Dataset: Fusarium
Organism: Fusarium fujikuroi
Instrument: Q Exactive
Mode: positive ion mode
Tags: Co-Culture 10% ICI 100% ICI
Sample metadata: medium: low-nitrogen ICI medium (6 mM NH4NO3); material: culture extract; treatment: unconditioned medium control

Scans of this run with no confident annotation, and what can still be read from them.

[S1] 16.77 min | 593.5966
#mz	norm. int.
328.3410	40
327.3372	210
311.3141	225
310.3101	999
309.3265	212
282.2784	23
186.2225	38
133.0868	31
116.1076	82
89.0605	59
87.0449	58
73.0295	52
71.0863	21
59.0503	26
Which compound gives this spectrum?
[M+H]+ of C38H76N2O2; probably CCCCCCCCCCCCCCCCCC(=O)NCCNC(=O)CCCCCCCCCCCCCCCCC or a near isomer. Likely class: Fatty Acyls.
Peak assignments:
- m/z 327.3372 C20H43N2O+
- m/z 310.3101 C20H40NO+
- m/z 309.3265 C20H41N2+
- m/z 116.1076 C6H14NO+
- m/z 87.0449 C4H7O2+
- m/z 73.0295 C3H5O2+
Candidates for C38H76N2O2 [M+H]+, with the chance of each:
- CCCCCCCCCCCCCCCCCC(=O)NCCNC(=O)CCCCCCCCCCCCCCCCC, p=74%
- other, p=26%

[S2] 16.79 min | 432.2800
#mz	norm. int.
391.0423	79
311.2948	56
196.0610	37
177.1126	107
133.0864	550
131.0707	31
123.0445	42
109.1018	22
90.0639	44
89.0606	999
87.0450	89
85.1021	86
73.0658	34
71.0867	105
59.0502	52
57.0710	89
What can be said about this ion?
Tentatively Nonaethylene glycol, OCCOCCOCCOCCOCCOCCOCCOCCOCCO (C18H38O10, [M+NH4]+). Likely class: Organooxygen compounds.
Peak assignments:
- m/z 177.1126 C8H17O4+
- m/z 133.0864 C6H13O3+
- m/z 123.0445 C7H7O2+
- m/z 89.0606 C4H9O2+
- m/z 87.0450 C4H7O2+
- m/z 85.1021 C6H13+
- m/z 71.0867 C5H11+
- m/z 59.0502 C3H7O+
- m/z 57.0710 C4H9+
Candidates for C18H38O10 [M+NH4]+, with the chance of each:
- Nonaethylene glycol, OCCOCCOCCOCCOCCOCCOCCOCCOCCO, p=67%
- other, p=33%

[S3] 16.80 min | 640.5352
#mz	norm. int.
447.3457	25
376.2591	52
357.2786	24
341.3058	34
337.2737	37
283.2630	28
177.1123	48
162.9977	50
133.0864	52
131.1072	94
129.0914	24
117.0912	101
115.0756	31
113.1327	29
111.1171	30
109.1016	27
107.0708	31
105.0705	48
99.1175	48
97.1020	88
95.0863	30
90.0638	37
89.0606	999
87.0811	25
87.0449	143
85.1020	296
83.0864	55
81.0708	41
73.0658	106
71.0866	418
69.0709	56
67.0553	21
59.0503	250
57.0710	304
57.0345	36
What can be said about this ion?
Likely formula C34H70O9 ([M+NH4]+, ion C34H74NO9+).
Peak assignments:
- m/z 131.1072 C7H15O2+
- m/z 117.0912 C6H13O2+
- m/z 105.0705 C8H9+
- m/z 99.1175 C7H15+
- m/z 97.1020 C7H13+
- m/z 87.0449 C4H7O2+
- m/z 85.1020 C6H13+
- m/z 83.0864 C6H11+
- m/z 81.0708 C6H9+
- m/z 73.0658 C4H9O+
- m/z 71.0866 C5H11+
- m/z 69.0709 C5H9+
- m/z 59.0503 C3H7O+
- m/z 57.0710 C4H9+
Candidates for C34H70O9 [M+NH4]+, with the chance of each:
- CCCCCCCCCCCCCCCCCCOCCOCCOCCOCCOCCOCCOCCOCCO, p=7%
- CCCCCCCCCCCCCOCC(C)OCC(C)OCC(C)OCC(C)OCC(C)OCCOCCOCCO, p=5%
- CCCCCCCCCCCCCCOCC(C)OCC(C)OCC(C)OCC(C)OCCOCCOCCOCCO, p=4%
- CCCCCCCCCCCCOCC(C)OCC(C)OCC(C)OCC(C)OCC(C)OCC(C)OCCOCCO, p=4%
- other, p=80%

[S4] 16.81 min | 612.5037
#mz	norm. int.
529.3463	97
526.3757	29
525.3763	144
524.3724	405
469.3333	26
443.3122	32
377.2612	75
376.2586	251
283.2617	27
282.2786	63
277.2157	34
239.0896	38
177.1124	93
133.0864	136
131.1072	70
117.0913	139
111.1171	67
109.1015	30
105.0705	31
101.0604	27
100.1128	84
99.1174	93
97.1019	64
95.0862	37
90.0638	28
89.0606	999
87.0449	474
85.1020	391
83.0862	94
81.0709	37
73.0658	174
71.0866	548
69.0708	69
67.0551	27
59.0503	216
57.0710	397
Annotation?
Tentatively CCCCCCCCCCCCCCCCOCCOCCOCCOCCOCCOCCOCCOCCO or a related isomer (C32H66O9, [M+NH4]+).
Peak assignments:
- m/z 131.1072 C7H15O2+
- m/z 117.0913 C6H13O2+
- m/z 111.1171 C8H15+
- m/z 99.1174 C7H15+
- m/z 97.1019 C7H13+
- m/z 87.0449 C4H7O2+
- m/z 85.1020 C6H13+
- m/z 83.0862 C6H11+
- m/z 73.0658 C4H9O+
- m/z 71.0866 C5H11+
- m/z 69.0708 C5H9+
- m/z 59.0503 C3H7O+
- m/z 57.0710 C4H9+
Candidates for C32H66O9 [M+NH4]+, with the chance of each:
- CCCCCCCCCCCCCCCCOCCOCCOCCOCCOCCOCCOCCOCCO, p=24%
- CCCCCCCCCCCCCCOCC(C)OCC(C)OCCOCCOCCOCCOCCOCCO, p=8%
- CCCCCCCCCCCCCCCOCC(C)OCCOCCOCCOCCOCCOCCOCCO, p=3%
- other, p=65%

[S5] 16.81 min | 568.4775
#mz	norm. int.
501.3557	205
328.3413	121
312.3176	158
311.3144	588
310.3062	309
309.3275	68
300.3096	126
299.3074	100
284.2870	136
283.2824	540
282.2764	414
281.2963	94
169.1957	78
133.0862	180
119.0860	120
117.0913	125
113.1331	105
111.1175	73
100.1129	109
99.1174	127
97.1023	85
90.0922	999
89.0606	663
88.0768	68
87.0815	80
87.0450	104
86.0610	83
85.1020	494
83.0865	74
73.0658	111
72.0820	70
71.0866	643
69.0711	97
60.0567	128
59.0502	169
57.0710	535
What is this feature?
Tentative composition C30H66NO8+. Likely class: Organooxygen compounds.
Peak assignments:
- m/z 169.1957 C12H25+
- m/z 119.0860 C9H11+
- m/z 117.0913 C6H13O2+
- m/z 113.1331 C8H17+
- m/z 111.1175 C8H15+
- m/z 99.1174 C7H15+
- m/z 97.1023 C7H13+
- m/z 87.0815 C5H11O+
- m/z 87.0450 C4H7O2+
- m/z 85.1020 C6H13+
- m/z 83.0865 C6H11+
- m/z 73.0658 C4H9O+
- m/z 71.0866 C5H11+
- m/z 69.0711 C5H9+
- m/z 59.0502 C3H7O+
- m/z 57.0710 C4H9+

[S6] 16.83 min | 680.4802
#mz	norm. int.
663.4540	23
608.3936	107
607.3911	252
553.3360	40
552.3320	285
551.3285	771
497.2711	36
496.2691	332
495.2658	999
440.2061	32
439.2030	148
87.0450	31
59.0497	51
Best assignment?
[M+NH4]+ of C42H63O4P, probably Tris(2,4-di-tert-butylphenyl)phosphate, CC(C)(C)c1ccc(OP(=O)(Oc2ccc(C(C)(C)C)cc2C(C)(C)C)Oc2ccc(C(C)(C)C)cc2C(C)(C)C)c(C(C)(C)C)c1. Likely class: Organic phosphoric acids and derivatives.
Peak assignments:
- m/z 607.3911 C38H56O4P+ (C4H11N lost)
- m/z 551.3285 C34H48O4P+
- m/z 495.2658 C30H40O4P+
- m/z 439.2030 C26H32O4P+
- m/z 59.0497 C3H7O+
Candidates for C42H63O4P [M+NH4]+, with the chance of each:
- Tris(2,4-di-tert-butylphenyl)phosphate, CC(C)(C)c1ccc(OP(=O)(Oc2ccc(C(C)(C)C)cc2C(C)(C)C)Oc2ccc(C(C)(C)C)cc2C(C)(C)C)c(C(C)(C)C)c1, p=79%
- other, p=21%

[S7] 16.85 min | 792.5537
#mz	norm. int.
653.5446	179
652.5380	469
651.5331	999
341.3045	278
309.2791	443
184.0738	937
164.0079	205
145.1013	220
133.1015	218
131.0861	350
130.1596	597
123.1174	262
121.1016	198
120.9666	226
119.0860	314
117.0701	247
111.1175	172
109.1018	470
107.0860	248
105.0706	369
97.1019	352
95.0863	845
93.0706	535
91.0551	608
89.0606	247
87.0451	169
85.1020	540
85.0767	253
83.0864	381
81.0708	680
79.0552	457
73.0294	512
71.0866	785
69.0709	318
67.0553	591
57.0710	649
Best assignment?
Ion formula C45H79NO8P+; adduct and structure open.
Peak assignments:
- m/z 341.3045 C21H41O3+
- m/z 309.2791 C20H37O2+
- m/z 184.0738 C5H15NO4P+
- m/z 145.1013 C11H13+
- m/z 133.1015 C10H13+
- m/z 131.0861 C10H11+
- m/z 130.1596 C8H20N+
- m/z 123.1174 C9H15+
- m/z 121.1016 C9H13+
- m/z 119.0860 C9H11+
- m/z 117.0701 C9H9+
- m/z 111.1175 C8H15+
- m/z 109.1018 C8H13+
- m/z 107.0860 C8H11+
- m/z 105.0706 C8H9+
- m/z 97.1019 C7H13+
- m/z 95.0863 C7H11+
- m/z 93.0706 C7H9+
- m/z 91.0551 C7H7+
- m/z 87.0451 C4H7O2+
- m/z 85.1020 C6H13+
- m/z 83.0864 C6H11+
- m/z 81.0708 C6H9+
- m/z 79.0552 C6H7+
- m/z 73.0294 C3H5O2+
- m/z 71.0866 C5H11+
- m/z 69.0709 C5H9+
- m/z 67.0553 C5H7+
- m/z 57.0710 C4H9+

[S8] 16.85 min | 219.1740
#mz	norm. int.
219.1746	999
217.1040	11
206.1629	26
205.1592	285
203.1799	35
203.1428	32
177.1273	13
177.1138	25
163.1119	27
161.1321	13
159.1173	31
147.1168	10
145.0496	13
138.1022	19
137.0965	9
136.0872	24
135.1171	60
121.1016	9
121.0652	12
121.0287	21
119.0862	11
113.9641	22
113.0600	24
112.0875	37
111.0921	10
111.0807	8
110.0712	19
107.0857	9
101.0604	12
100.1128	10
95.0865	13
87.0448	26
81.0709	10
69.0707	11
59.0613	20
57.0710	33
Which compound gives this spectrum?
Ion formula C15H23O+; adduct and structure open. A better scan would help confirm this.
Peak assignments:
- m/z 219.1746 C15H23O+ precursor
- m/z 205.1592 C14H21O+ (CH2 lost)
- m/z 203.1428 C14H19O+ (CH4 lost)
- m/z 177.1273 C12H17O+ (C3H6 lost)
- m/z 163.1119 C11H15O+ (C4H8 lost)
- m/z 161.1321 C12H17+ (C3H6O lost)
- m/z 159.1173 C12H15+ (C3H8O lost)
- m/z 135.1171 C10H15+ (C5H8O lost)
- m/z 121.0652 C8H9O+ (C7H14 lost)
- m/z 95.0865 C7H11+
- m/z 57.0710 C4H9+
Candidates, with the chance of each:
- 2,6-di-tert-butyl-4-methoxyphenol, COc1cc(C(C)(C)C)c(O)c(C(C)(C)C)c1 as [M+H-H2O]+, p=17%
- 3,5-Di-tert-butyl-4-hydroxybenzyl alcohol, CC(C)(C)c1cc(CO)cc(C(C)(C)C)c1O as [M+H-H2O]+, p=8%
- 3,5-Di-tert-butylbenzaldehyde, CC(C)(C)c1cc(C=O)cc(C(C)(C)C)c1 as [M+H]+, p=3%
- other, p=72%

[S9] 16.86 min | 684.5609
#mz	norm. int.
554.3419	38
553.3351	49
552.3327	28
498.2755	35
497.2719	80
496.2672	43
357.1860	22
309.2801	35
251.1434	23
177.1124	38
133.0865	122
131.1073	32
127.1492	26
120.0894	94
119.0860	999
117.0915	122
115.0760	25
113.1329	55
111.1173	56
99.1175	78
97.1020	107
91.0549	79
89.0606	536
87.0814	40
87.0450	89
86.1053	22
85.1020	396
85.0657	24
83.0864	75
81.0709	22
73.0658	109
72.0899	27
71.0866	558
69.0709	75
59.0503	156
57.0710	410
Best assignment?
Likely formula C36H74O10 ([M+NH4]+, ion C36H78NO10+).
Peak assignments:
- m/z 119.0860 C9H11+
- m/z 117.0915 C6H13O2+
- m/z 113.1329 C8H17+
- m/z 111.1173 C8H15+
- m/z 99.1175 C7H15+
- m/z 97.1020 C7H13+
- m/z 91.0549 C7H7+
- m/z 87.0450 C4H7O2+
- m/z 85.1020 C6H13+
- m/z 83.0864 C6H11+
- m/z 73.0658 C4H9O+
- m/z 71.0866 C5H11+
- m/z 69.0709 C5H9+
- m/z 59.0503 C3H7O+
- m/z 57.0710 C4H9+
Candidates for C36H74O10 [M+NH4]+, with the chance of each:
- CCCCCCCCCCCCOCC(C)OCC(C)OCC(C)OCC(C)OCC(C)OCC(C)OCCOCCOCCO, p=23%
- CCCCCCCCCCCCCCCCCCOCCOCCOCCOCCOCCOCCOCCOCCOCCO, p=6%
- CCCCCCCCCCCCCCOCC(C)OCC(C)OCC(C)OCC(C)OCCOCCOCCOCCOCCO, p=4%
- other, p=67%

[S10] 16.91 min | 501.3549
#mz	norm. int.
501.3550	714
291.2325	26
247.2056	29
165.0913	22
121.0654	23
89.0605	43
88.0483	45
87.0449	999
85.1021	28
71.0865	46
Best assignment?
Likely formula C29H50O5 ([M+Na]+, ion C29H50NaO5+). Another ion of the same compound would help confirm this.
Peak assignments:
- m/z 501.3550 C29H50NaO5+ precursor
- m/z 87.0449 C4H7O2+
- m/z 71.0865 C5H11+

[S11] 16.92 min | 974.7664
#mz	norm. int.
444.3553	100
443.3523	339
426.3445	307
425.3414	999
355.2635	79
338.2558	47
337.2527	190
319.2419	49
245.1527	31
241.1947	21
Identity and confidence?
Tentatively CCCCCOC(=O)CCC(C)C1CCC2C3C(O)CC4CC(O)CCC4(C)C3CC(O)C12C or a related isomer (C29H50O5, [2M+NH4]+). Another ion of the same compound would help confirm this.
Peak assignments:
- m/z 443.3523 C29H47O3+
- m/z 425.3414 C29H45O2+
- m/z 355.2635 C24H35O2+
- m/z 337.2527 C24H33O+
- m/z 319.2419 C24H31+

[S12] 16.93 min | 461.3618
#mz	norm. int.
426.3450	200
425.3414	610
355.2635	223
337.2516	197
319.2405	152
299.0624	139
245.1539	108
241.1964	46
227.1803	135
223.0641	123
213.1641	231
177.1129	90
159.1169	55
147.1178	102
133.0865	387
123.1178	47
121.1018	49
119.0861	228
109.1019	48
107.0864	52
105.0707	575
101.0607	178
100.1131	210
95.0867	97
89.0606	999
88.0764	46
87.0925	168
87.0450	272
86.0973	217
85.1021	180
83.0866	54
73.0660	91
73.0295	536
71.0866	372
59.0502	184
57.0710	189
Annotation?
Mass differences fit 2 H2O to 425.3414. Fragments with one fitting formula: 159.1169 C12H15+, 147.1178 C11H15+, 133.0865 C6H13O3+, 119.0861 C9H11+, 107.0864 C8H11+, 105.0707 C8H9+, 101.0607 C5H9O2+, 100.1131 C6H14N+, 89.0606 C4H9O2+, 87.0925 C4H11N2+, 87.0450 C4H7O2+, 86.0973 C5H12N+, 85.1021 C6H13+, 83.0866 C6H11+. Commonly read as 133.0865 (polyethylene glycol unit), 89.0606 (polyethylene glycol unit), 86.0973 (leucine or isoleucine immonium), though other structures fit.

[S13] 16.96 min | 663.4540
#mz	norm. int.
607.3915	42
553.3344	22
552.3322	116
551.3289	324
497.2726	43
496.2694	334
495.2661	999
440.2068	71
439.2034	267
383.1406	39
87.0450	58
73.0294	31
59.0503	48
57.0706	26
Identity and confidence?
[M+H]+ of C42H63O4P, probably Tris(2,4-di-tert-butylphenyl)phosphate, CC(C)(C)c1ccc(OP(=O)(Oc2ccc(C(C)(C)C)cc2C(C)(C)C)Oc2ccc(C(C)(C)C)cc2C(C)(C)C)c(C(C)(C)C)c1.
Peak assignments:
- m/z 607.3915 C38H56O4P+ (C4H8 lost)
- m/z 551.3289 C34H48O4P+
- m/z 495.2661 C30H40O4P+
- m/z 439.2034 C26H32O4P+
- m/z 59.0503 C3H7O+
Candidates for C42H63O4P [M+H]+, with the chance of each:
- Tris(2,4-di-tert-butylphenyl)phosphate, CC(C)(C)c1ccc(OP(=O)(Oc2ccc(C(C)(C)C)cc2C(C)(C)C)Oc2ccc(C(C)(C)C)cc2C(C)(C)C)c(C(C)(C)C)c1, p=83%
- other, p=17%

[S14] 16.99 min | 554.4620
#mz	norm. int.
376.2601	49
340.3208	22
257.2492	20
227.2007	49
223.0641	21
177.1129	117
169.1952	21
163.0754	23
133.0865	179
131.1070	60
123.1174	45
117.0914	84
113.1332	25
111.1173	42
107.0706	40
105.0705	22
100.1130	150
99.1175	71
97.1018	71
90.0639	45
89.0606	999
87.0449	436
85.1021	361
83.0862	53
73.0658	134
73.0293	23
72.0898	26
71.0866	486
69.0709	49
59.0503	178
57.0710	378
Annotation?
Tentatively CCCCCCCCCCCCCCCOCCOCCOCCOCCOCCOCCOCCO or a related isomer (C29H60O8, [M+NH4]+). Likely class: Organooxygen compounds.
Peak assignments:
- m/z 227.2007 C14H27O2+
- m/z 131.1070 C7H15O2+
- m/z 123.1174 C9H15+
- m/z 117.0914 C6H13O2+
- m/z 111.1173 C8H15+
- m/z 107.0706 C4H11O3+
- m/z 99.1175 C7H15+
- m/z 97.1018 C7H13+
- m/z 87.0449 C4H7O2+
- m/z 85.1021 C6H13+
- m/z 83.0862 C6H11+
- m/z 73.0658 C4H9O+
- m/z 71.0866 C5H11+
- m/z 69.0709 C5H9+
- m/z 57.0710 C4H9+
Candidates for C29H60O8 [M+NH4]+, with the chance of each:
- CCCCCCCCCCCCOCC(C)OCC(C)OCC(C)OCCOCCOCCOCCO, p=19%
- CCCCCCCCCCCCCOCC(C)OCC(C)OCCOCCOCCOCCOCCO, p=5%
- CCCCCCCCCCCCOCCOCCOCCOCCOCCOCCOCCOC(C)C, p=5%
- CCCCCCCCCCCCCCCOCCOCCOCCOCCOCCOCCOCCO, p=4%
- other, p=67%

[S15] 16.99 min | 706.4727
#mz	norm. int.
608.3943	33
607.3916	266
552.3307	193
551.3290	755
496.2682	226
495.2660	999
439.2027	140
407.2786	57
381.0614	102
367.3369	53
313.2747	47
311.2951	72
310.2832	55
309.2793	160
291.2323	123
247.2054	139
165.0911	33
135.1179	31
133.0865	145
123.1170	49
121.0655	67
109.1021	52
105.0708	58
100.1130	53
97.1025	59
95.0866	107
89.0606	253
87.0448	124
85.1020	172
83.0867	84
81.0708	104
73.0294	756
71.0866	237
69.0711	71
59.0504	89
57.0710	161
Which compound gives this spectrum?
Ion formula C36H68NO12+; adduct and structure open. A better scan would help confirm this.
Peak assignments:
- m/z 367.3369 C27H43+
- m/z 313.2747 C19H37O3+
- m/z 311.2951 C20H39O2+
- m/z 309.2793 C20H37O2+
- m/z 291.2323 C19H31O2+
- m/z 247.2054 C17H27O+
- m/z 133.0865 C6H13O3+
- m/z 123.1170 C9H15+
- m/z 121.0655 C8H9O+
- m/z 109.1021 C8H13+
- m/z 105.0708 C8H9+
- m/z 95.0866 C7H11+
- m/z 89.0606 C4H9O2+
- m/z 87.0448 C4H7O2+
- m/z 85.1020 C6H13+
- m/z 83.0867 C6H11+
- m/z 81.0708 C6H9+
- m/z 73.0294 C3H5O2+
- m/z 71.0866 C5H11+
- m/z 57.0710 C4H9+

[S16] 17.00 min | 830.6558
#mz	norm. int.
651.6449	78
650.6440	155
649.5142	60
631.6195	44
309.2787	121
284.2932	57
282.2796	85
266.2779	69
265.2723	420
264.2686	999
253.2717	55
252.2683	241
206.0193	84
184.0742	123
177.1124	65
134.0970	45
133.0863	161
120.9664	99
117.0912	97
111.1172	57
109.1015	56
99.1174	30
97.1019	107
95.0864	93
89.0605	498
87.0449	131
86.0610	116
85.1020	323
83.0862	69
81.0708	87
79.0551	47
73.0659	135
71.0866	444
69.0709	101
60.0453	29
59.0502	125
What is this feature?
Fragments with one fitting formula: 133.0863 C6H13O3+, 111.1172 C8H15+, 109.1015 C8H13+, 97.1019 C7H13+, 95.0864 C7H11+, 89.0605 C4H9O2+, 87.0449 C4H7O2+, 86.0610 C4H8NO+, 85.1020 C6H13+, 83.0862 C6H11+, 81.0708 C6H9+, 69.0709 C5H9+. Commonly read as 133.0863 (polyethylene glycol unit), 89.0605 (polyethylene glycol unit), though other structures fit.

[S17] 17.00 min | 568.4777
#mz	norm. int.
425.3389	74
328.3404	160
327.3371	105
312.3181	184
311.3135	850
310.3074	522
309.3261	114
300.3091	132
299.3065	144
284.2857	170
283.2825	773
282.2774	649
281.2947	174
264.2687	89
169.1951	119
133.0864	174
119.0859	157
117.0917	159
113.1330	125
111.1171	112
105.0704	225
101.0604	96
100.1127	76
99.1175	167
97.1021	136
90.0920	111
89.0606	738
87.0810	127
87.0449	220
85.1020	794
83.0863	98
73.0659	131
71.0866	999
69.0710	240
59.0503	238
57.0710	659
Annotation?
Tentatively CCCCCCCCCCCCCCCCOCCOCCOCCOCCOCCOCCOCCO or a related isomer (C30H62O8, [M+NH4]+). Likely class: Organooxygen compounds.
Peak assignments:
- m/z 264.2687 C18H34N+
- m/z 169.1951 C12H25+
- m/z 119.0859 C9H11+
- m/z 117.0917 C6H13O2+
- m/z 113.1330 C8H17+
- m/z 111.1171 C8H15+
- m/z 105.0704 C8H9+
- m/z 101.0604 C5H9O2+
- m/z 99.1175 C7H15+
- m/z 97.1021 C7H13+
- m/z 87.0810 C5H11O+
- m/z 87.0449 C4H7O2+
- m/z 85.1020 C6H13+
- m/z 83.0863 C6H11+
- m/z 73.0659 C4H9O+
- m/z 71.0866 C5H11+
- m/z 69.0710 C5H9+
- m/z 59.0503 C3H7O+
- m/z 57.0710 C4H9+
Candidates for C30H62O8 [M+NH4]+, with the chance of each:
- CCCCCCCCCCCCCCCCOCCOCCOCCOCCOCCOCCOCCO, p=18%
- CCCCCCCCCCCCOCC(C)OCC(C)OCC(C)OCC(C)OCCOCCOCCO, p=8%
- CCCCCCCCCCCCCCOCC(C)OCC(C)OCCOCCOCCOCCOCCO, p=4%
- CCCCCCCCCCCCCCCOCC(C)OCCOCCOCCOCCOCCOCCO, p=3%
- other, p=67%

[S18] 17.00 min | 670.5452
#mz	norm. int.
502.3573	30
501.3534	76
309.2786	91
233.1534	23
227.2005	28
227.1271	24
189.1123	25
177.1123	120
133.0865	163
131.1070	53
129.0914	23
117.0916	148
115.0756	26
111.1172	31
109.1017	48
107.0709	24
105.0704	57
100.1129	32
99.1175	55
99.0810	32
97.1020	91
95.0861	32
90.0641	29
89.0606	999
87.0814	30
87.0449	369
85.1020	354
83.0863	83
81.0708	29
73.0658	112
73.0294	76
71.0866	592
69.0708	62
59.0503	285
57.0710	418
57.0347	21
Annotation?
Likely formula C35H72O10 ([M+NH4]+, ion C35H76NO10+).
Peak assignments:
- m/z 309.2786 C20H37O2+
- m/z 131.1070 C7H15O2+
- m/z 117.0916 C6H13O2+
- m/z 109.1017 C8H13+
- m/z 105.0704 C8H9+
- m/z 99.1175 C7H15+
- m/z 97.1020 C7H13+
- m/z 87.0449 C4H7O2+
- m/z 85.1020 C6H13+
- m/z 83.0863 C6H11+
- m/z 73.0658 C4H9O+
- m/z 73.0294 C3H5O2+
- m/z 71.0866 C5H11+
- m/z 69.0708 C5H9+
- m/z 59.0503 C3H7O+
- m/z 57.0710 C4H9+
Candidates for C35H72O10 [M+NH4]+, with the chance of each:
- CCCCCCCCCCCCOCC(C)OCC(C)OCC(C)OCC(C)OCC(C)OCCOCCOCCOCCO, p=7%
- CCCCCCCCCCCCOCCOCCOCCOCCOCCOCCOCCOCCOCCOCCCCC, p=7%
- CCCCCCCCCCCCOCCOCCOCCOCCOC(C)COC(C)COC(C)COC(C)COC(C)CO, p=5%
- CCCCCCCCCCCCOCCOCCOCCOCCOCCOCCOCCOCCOCCOCC(C)CC, p=5%
- other, p=76%
